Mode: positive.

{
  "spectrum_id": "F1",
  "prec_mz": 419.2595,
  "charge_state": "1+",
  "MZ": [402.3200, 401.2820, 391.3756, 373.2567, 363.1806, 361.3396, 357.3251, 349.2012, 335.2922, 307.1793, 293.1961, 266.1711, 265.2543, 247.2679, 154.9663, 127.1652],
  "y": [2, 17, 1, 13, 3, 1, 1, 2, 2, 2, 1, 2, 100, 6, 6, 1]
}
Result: Tentative composition C21H40O6P+. Likely class: Glycerophospholipids. Eluted at 23.2 min.
Peak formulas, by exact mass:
- 265.2543 = C18H33O+

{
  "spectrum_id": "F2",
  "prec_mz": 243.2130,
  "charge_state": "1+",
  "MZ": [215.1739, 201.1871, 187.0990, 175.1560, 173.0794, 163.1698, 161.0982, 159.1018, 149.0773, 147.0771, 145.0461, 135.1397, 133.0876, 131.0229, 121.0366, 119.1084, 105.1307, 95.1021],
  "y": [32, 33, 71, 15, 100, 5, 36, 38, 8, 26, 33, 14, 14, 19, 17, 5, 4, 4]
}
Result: No annotation. Eluted at 23.0 min.

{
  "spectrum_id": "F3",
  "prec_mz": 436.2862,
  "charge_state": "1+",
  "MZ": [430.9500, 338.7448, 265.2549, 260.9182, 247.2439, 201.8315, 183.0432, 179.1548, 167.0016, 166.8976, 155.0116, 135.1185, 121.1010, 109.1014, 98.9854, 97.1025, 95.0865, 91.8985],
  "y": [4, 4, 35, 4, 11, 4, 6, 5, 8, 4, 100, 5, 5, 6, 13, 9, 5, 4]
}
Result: Tentative composition C21H43NO6P+. Eluted at 23.0 min.
Peak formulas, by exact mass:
- 95.0865 = C7H11+
- 97.1025 = C7H13+
- 98.9854 = H4O4P+
- 109.1014 = C8H13+
- 135.1185 = C10H15+
- 155.0116 = C3H8O5P+
- 183.0432 = C5H12O5P+
- 247.2439 = C18H31+
- 265.2549 = C18H33O+

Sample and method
Sample origin: Mus musculus
Instrument: LTQ Orbitrap Velos
Preparation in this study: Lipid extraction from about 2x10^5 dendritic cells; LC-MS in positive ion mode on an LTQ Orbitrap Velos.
This injection: method: lipidomics, positive mode, LTQ Orbitrap Velos; treatment: mock inoculum; material: dendritic cells; time: 12 h
Data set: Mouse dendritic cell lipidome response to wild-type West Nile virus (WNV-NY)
